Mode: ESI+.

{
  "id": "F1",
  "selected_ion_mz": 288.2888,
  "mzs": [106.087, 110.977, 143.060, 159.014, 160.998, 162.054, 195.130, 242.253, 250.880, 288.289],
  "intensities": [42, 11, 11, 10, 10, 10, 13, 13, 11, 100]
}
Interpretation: Best ion formula, uncertain: C17H38NO2+. Elutes at 7.1 min.

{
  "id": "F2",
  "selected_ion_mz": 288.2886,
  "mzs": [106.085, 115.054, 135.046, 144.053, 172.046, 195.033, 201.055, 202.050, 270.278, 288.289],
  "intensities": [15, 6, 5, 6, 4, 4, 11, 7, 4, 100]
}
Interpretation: Best ion formula, uncertain: C17H38NO2+. Elutes at 7.3 min.

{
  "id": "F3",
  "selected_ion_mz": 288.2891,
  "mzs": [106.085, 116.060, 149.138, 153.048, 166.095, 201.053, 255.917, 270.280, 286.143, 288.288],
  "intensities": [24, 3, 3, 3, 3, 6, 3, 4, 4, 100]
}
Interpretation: The ion is C17H38NO2+. Elutes at 7.3 min.

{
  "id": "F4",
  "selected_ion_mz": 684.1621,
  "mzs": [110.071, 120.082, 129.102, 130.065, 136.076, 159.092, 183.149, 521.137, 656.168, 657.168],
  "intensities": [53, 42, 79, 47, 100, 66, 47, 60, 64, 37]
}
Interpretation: Precursor loses CO to 656.168. Small ions: 130.065 C9H8N+, 120.082 C8H10N+. No formula scored well. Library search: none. Elutes at 7.3 min.

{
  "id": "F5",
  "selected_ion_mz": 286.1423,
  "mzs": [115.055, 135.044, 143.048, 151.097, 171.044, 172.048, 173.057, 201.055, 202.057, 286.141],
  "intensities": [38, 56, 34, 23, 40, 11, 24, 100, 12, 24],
  "assignment": ["C9H7+", "C8H7O2+", "C10H7O+", "", "C11H7O2+", "", "", "C12H9O3+ (C5H11N lost)", "", "C17H20NO3+ (precursor)"]
}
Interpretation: The ion is C17H20NO3+. A better scan would help confirm this. Elutes at 7.4 min.

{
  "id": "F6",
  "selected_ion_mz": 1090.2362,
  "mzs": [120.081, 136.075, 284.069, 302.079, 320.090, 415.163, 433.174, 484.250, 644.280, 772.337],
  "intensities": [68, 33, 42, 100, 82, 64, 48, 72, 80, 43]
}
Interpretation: Small ions: 120.081 C8H10N+. No formula scored well. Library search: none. Elutes at 7.6 min.

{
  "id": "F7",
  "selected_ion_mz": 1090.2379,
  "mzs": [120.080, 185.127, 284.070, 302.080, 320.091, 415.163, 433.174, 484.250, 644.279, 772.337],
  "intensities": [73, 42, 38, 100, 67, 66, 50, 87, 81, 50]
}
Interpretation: Small ions: 120.080 C8H10N+. No formula scored well. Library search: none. Elutes at 7.6 min.

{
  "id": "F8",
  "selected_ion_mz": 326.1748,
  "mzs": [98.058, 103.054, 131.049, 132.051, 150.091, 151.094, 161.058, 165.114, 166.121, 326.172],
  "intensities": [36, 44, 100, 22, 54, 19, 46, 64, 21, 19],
  "assignment": ["C5H8NO+", "C8H7+", "C9H7O+", "", "C9H12NO+", "", "C10H9O2+", "", "", "C20H24NO3+ (precursor)"]
}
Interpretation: C20H24NO3+; most likely C20H23NO3 as [M+H]+. No structure assigned. Elutes at 8.2 min.
Ranked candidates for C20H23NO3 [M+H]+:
- O=C(C=CC=CCCC=Cc1ccc2c(c1)OCO2)N1CCCC1 (7%)
- CCOC(CNC(=O)C=Cc1ccccc1)c1ccc(OC)cc1 (6%)
- something else (87%)

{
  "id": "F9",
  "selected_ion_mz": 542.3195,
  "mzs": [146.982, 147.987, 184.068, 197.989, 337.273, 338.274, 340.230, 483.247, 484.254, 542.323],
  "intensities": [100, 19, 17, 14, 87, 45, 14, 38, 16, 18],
  "assignment": ["C2H5NaO4P+", "", "", "", "", "", "", "C23H41NaO7P+ (C3H9N lost)", "", "C26H50NNaO7P+ (precursor)"]
}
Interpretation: A weak lead: LPC 18:2, C26H50NO7P, [M+Na]+. Elutes at 8.4 min.

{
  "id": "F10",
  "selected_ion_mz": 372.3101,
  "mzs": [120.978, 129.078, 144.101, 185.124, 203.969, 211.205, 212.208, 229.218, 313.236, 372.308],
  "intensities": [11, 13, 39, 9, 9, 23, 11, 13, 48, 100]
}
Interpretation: The ion is C21H42NO4+. Elutes at 8.4 min.

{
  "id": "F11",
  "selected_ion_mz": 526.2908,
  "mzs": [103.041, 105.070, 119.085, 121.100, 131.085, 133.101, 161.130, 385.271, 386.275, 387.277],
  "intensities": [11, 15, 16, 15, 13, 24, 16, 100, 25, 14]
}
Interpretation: Best ion formula, uncertain: C27H45NO7P+. Elutes at 8.4 min.

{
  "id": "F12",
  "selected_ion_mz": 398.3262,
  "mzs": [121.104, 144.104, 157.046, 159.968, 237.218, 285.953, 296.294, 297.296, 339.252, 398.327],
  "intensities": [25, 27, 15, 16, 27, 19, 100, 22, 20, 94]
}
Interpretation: Best ion formula, uncertain: C23H44NO4+. Some main peaks are unassigned, so the spectrum may be mixed. Elutes at 8.6 min.

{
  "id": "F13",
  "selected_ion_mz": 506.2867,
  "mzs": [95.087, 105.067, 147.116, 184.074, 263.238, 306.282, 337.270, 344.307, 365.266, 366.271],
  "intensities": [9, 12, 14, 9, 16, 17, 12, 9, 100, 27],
  "assignment": ["", "", "C11H15+", "", "C18H31O+", "", "", "", "C22H37O4+", ""]
}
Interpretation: Best ion formula, uncertain: C24H45NO8P+. Class: Glycerophospholipids. Elutes at 8.8 min.

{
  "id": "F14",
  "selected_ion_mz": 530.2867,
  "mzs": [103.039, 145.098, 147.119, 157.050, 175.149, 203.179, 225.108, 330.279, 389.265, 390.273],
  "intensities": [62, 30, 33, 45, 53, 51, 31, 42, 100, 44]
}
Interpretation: Precursor loses C2H8NO4P to 389.265. Small ions: 103.039 C4H7O3+. No formula scored well. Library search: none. Elutes at 8.8 min.

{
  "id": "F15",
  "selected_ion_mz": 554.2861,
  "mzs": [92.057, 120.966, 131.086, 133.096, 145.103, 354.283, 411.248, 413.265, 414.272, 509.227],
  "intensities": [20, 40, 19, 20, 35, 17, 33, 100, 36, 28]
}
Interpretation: Precursor loses C2H7N to 509.227, C2H8NO4P to 413.265. Small ions: 133.096 C5H13N2O2+, 131.086 C10H11+. No formula scored well. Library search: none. Elutes at 8.8 min.

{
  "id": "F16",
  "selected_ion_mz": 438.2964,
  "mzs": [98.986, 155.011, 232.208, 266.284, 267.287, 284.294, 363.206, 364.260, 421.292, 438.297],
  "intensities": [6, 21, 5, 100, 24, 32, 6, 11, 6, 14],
  "assignment": ["", "", "", "C18H36N+", "", "C18H38NO+", "", "C18H39NO4P+ (C3H6O2 lost)", "", "C21H45NO6P+ (precursor)"]
}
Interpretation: A weak lead: LPE O-16:1, C21H44NO6P, [M+H]+. A better scan would help confirm this. Elutes at 8.9 min.

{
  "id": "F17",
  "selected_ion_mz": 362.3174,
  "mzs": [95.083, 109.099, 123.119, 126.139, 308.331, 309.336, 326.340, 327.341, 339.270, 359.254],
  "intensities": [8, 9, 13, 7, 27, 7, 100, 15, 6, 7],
  "assignment": ["", "", "", "", "C21H42N+ (H3ClO lost)", "", "C21H44NO+ (HCl lost)", "", "", ""]
}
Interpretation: Best ion formula, uncertain: C21H45ClNO+. Elutes at 8.9 min.

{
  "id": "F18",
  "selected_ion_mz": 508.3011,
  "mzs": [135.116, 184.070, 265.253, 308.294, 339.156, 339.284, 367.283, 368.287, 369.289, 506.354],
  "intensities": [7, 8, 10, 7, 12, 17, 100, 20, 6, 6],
  "assignment": ["C10H15+", "", "C18H33O+", "C20H38NO+", "C14H28O7P+", "", "C22H39O4+", "", "", ""]
}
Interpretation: Best ion formula, uncertain: C24H47NO8P+. Class: Glycerophospholipids. Elutes at 9.2 min.

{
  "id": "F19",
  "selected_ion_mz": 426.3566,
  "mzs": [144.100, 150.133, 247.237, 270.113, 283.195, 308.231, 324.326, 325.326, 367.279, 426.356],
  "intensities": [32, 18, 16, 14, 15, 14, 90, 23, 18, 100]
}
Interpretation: Best ion formula, uncertain: C25H48NO4+. Elutes at 9.4 min.

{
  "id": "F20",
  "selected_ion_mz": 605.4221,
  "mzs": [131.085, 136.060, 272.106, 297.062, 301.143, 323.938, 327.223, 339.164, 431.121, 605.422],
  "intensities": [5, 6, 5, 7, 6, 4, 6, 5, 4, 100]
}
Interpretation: Best ion formula, uncertain: C30H62NaO10+. A better scan would help confirm this. Elutes at 9.5 min.

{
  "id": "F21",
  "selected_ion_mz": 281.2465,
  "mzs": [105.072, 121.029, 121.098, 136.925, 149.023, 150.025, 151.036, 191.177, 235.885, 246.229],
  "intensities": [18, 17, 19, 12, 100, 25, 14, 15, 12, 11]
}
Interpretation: Best ion formula, uncertain: C18H33O2+. A better scan would help confirm this. Some main peaks are unassigned, so the spectrum may be mixed. Elutes at 9.8 min.

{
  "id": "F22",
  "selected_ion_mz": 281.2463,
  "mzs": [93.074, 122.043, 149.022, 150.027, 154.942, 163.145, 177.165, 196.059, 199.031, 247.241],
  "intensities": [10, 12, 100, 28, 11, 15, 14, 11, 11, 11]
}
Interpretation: Best ion formula, uncertain: C18H33O2+. Some main peaks are unassigned, so the spectrum may be mixed. Elutes at 9.9 min.

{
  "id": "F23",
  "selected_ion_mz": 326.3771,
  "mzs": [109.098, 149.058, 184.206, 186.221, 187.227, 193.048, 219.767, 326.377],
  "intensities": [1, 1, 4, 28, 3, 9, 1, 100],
  "assignment": ["", "", "C12H26N+", "C12H28N+", "", "", "", "C22H48N+ (precursor)"]
}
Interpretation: Tentatively Didecyl-dimethylammonium, CCCCCCCCCC[N+](C)(C)CCCCCCCCCC or a related isomer (C22H48N, [M]+). Class: Organonitrogen compounds. Elutes at 10.2 min.
Ranked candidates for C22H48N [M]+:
- Didecyl-dimethylammonium, CCCCCCCCCC[N+](C)(C)CCCCCCCCCC (56%)
- something else (44%)

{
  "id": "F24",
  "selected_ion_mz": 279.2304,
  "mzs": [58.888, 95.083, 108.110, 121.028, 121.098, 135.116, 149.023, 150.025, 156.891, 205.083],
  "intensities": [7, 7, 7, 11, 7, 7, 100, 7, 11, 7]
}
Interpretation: Best ion formula, uncertain: C18H31O2+. A better scan would help confirm this. Some main peaks are unassigned, so the spectrum may be mixed. Elutes at 10.4 min.

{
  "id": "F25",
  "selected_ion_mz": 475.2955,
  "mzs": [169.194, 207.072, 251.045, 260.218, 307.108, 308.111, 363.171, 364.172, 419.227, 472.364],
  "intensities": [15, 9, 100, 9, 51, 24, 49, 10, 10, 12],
  "assignment": ["C12H25+", "", "C12H12O4P+", "", "C16H20O4P+", "", "C20H28O4P+", "", "", ""]
}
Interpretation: Best ion formula, uncertain: C28H44O4P+. Class: Organic phosphoric acids and derivatives. Elutes at 11.2 min.
Ranked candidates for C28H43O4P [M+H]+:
- CC(C)(C)CC(C)(C)c1ccc(OP(=O)(O)Oc2ccc(C(C)(C)CC(C)(C)C)cc2)cc1 (32%)
- bis(4-tert-butylphenyl) 2-ethylhexyl phosphate, CCCCC(CC)COP(=O)(Oc1ccc(C(C)(C)C)cc1)Oc1ccc(C(C)(C)C)cc1 (16%)
- bis(2,4-ditert-butylphenyl) hydrogen phosphate, CC(C)(C)c1ccc(OP(=O)(O)Oc2ccc(C(C)(C)C)cc2C(C)(C)C)c(C(C)(C)C)c1 (10%)
- bis(4-octylphenyl) hydrogen phosphate, CCCCCCCCc1ccc(OP(=O)(O)Oc2ccc(CCCCCCCC)cc2)cc1 (7%)
- something else (35%)

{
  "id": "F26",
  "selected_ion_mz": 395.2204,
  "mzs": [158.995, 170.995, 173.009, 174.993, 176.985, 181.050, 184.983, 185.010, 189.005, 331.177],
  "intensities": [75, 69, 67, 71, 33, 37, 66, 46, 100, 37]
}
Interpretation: Likely metal adduct ion. A better scan would help confirm this. Elutes at 11.4 min.

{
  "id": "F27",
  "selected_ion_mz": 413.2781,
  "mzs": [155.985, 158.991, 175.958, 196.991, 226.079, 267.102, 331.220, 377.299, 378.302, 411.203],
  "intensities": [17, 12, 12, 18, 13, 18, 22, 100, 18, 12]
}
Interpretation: Precursor loses HCl to 377.299. No formula scored well. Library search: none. Elutes at 11.4 min.

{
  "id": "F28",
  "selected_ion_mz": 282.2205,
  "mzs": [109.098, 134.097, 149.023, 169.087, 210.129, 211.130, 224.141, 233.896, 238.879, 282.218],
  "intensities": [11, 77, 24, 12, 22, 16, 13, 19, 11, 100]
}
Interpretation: Small ions: 134.097 C9H12N+. No formula scored well. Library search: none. Elutes at 11.5 min.

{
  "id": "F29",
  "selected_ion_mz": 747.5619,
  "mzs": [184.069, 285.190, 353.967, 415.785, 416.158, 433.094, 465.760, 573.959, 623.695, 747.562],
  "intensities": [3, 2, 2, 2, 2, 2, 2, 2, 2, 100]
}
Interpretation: Best ion formula, uncertain: C40H80N2O8P+. A better scan would help confirm this. Elutes at 12.2 min.

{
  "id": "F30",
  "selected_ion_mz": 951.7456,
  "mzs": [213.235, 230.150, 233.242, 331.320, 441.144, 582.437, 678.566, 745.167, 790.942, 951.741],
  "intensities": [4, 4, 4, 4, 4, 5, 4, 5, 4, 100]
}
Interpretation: Best ion formula, uncertain: C55H104N2O8P+. A better scan would help confirm this. Elutes at 12.5 min.

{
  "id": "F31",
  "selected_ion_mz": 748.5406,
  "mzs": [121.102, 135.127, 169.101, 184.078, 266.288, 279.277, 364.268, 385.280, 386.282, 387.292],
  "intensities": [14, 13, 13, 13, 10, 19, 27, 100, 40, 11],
  "assignment": ["", "", "C13H13+", "", "", "", "C18H38NO6+", "", "", ""]
}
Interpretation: Best ion formula, uncertain: C40H79NO9P+. A better scan would help confirm this. Elutes at 13.2 min.

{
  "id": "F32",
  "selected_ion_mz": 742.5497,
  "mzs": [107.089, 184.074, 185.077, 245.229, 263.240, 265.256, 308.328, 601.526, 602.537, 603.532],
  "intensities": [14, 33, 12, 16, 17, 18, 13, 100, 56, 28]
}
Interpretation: Precursor loses C2H8NO4P to 601.526. No formula scored well. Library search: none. Elutes at 13.4 min.

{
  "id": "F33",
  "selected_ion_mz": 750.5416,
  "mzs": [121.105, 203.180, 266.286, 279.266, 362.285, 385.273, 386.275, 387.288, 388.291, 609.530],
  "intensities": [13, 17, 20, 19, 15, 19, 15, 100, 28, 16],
  "assignment": ["", "C15H23+", "", "C19H35O+", "C26H36N+", "", "", "C25H39O3+", "", ""]
}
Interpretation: A weak lead: PE O-38:6, C43H76NO7P, [M+H]+. Elutes at 13.4 min.

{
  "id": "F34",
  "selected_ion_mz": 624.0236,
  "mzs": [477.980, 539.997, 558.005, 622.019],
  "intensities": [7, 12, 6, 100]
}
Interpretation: Likely inorganic or metal-containing ion. A better scan would help confirm this. Elutes at 13.9 min.

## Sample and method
Organism or sample type: Homo sapiens
MS platform: maXis
Material: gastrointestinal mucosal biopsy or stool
Method: aqueous extract, maXis
Data set: Human dataset
Keywords: Human, Gastrointestinal tract
Repository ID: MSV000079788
